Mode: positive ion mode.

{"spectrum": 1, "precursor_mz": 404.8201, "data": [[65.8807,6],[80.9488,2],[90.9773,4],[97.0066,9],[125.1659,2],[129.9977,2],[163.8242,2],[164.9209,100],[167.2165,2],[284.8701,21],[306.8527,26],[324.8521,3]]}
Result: Likely inorganic or metal-containing ion. Confidence 0.80. RT = 34.4 min Collision energy 27.5.

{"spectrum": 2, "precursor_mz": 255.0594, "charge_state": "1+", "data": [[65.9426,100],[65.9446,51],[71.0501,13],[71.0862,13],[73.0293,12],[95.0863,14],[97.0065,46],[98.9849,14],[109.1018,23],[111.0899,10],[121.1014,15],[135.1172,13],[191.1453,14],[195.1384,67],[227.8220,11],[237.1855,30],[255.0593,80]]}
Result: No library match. Formula: undetermined. RT = 34.4 min Collision energy 27.5.

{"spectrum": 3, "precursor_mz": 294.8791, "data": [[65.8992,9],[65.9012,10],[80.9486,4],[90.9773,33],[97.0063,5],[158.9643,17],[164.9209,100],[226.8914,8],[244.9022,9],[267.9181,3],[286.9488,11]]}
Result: Likely inorganic or metal-containing ion. Confidence 0.80. RT = 34.3 min Collision energy 27.5.

{"spectrum": 4, "precursor_mz": 324.2176, "charge_state": "1+", "data": [[57.0708,34,"C4H9+"],[59.0501,24,"C3H7O+"],[64.9329,14],[91.0477,16],[97.0050,17],[97.0079,53],[129.0910,16,"C7H13O2+"],[149.0237,100,"C8H5O3+"],[209.0812,26,"C11H13O4+"],[230.1238,16],[236.0287,21],[303.1702,23]]}
Result: The ion is C18H30NO4+. This scan alone may not settle the call. Confidence 0.94. RT = 34.3 min Collision energy 27.5.
Chance of each structure for C18H26O4 [M+NH4]+: 2-O-heptyl 1-O-propyl benzene-1,2-dicarboxylate, CCCCCCCOC(=O)c1ccccc1C(=O)OCCC: 13% | CCCOC(=O)c1ccccc1C(=O)OC(C(C)C)C(C)C: 5% | 4-O-heptyl 1-O-propyl benzene-1,4-dicarboxylate, CCCCCCCOC(=O)c1ccc(C(=O)OCCC)cc1: 4% | not listed: 78%

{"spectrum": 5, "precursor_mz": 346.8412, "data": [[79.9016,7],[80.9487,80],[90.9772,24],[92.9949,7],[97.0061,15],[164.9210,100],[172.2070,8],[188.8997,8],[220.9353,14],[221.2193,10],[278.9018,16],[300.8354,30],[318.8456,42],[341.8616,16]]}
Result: Likely inorganic or metal-containing ion. Confidence 0.80. RT = 34.4 min Collision energy 27.5.

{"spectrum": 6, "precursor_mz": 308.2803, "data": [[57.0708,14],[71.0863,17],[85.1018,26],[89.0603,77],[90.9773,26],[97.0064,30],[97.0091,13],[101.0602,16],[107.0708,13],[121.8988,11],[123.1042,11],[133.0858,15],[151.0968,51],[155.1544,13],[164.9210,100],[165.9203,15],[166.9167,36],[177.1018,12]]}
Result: Ion C16H38NO4+, likely [M+NH4]+ of C16H34O4; structure open. Much of the strong signal is not assigned to this ion. RT = 34.3 min Collision energy 27.5.

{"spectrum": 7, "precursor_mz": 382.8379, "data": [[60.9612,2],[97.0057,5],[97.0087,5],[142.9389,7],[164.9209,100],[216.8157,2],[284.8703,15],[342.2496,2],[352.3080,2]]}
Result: Likely inorganic or metal-containing ion. Confidence 0.80. RT = 34.4 min Collision energy 27.5.

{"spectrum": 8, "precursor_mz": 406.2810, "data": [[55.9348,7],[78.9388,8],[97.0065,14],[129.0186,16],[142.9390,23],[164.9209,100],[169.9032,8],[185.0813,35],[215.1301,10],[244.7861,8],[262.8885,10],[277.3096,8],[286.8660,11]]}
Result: Tentative composition C20H40NO7+. The call may need more than this one scan. Much of the strong signal is not assigned to this ion. RT = 34.3 min Collision energy 27.5.

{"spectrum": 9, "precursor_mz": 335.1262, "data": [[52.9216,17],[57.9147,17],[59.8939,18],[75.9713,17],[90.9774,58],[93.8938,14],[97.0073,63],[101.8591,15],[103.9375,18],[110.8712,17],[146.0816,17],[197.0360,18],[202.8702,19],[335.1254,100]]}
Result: The ion is C19H20NaO4+. Another ion of the same compound would help confirm this. Much of the strong signal is not assigned to this ion. RT = 34.3 min Collision energy 27.5.

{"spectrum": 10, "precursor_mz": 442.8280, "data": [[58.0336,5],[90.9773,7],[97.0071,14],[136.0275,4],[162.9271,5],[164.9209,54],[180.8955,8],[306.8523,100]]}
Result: Likely inorganic or metal-containing ion. Confidence 0.80. RT = 34.3 min Collision energy 27.5.

{"spectrum": 11, "precursor_mz": 313.1441, "charge_state": "1+", "data": [[59.0500,2],[91.0549,100,"C7H7+"],[97.0078,4],[149.0237,28,"C8H5O3+"],[164.9211,3],[191.0709,4],[209.0812,4,"C11H13O4+"]]}
Result: Likely Benzyl butyl phthalate, CCCCOC(=O)c1ccccc1C(=O)OCc1ccccc1 or a close isomer (C19H20O4, [M+H]+). Confidence 0.82. RT = 34.3 min Collision energy 27.5.
Chance of each structure for C19H20O4 [M+H]+: Benzyl butyl phthalate, CCCCOC(=O)c1ccccc1C(=O)OCc1ccccc1: 82% | not listed: 18%

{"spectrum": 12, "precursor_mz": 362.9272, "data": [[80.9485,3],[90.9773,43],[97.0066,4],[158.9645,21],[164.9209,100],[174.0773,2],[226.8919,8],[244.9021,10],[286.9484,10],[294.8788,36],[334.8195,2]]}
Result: Likely inorganic or metal-containing ion. Confidence 0.80. The spectrum may be mixed. RT = 34.4 min Collision energy 27.5.

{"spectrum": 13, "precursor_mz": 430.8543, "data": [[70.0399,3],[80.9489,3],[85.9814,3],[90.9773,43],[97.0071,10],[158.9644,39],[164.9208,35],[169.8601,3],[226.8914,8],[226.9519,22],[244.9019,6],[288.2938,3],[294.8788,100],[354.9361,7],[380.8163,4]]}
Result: Likely inorganic or metal-containing ion. Confidence 0.80. RT = 34.4 min Collision energy 27.5.

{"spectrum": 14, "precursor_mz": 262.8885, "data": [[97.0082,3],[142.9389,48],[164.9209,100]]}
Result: Likely inorganic or metal-containing ion. Confidence 0.80. RT = 34.3 min Collision energy 27.5.

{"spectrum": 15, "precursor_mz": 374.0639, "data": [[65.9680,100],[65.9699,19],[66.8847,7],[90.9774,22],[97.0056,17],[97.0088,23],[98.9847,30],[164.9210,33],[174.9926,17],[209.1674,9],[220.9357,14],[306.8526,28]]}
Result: Likely inorganic or metal-containing ion. Confidence 0.80. RT = 34.4 min Collision energy 27.5.

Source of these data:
Organism or sample type: Homo sapiens
Mass spectrometer: Thermo Q Exactive Orbitrap
Strain: TERT-hWA
Material: Adipocyte spheroids
Method: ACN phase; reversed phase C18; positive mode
Extract: ACN phase
Treatment: adipogenic differentiation cocktail
Time: day 19
Study: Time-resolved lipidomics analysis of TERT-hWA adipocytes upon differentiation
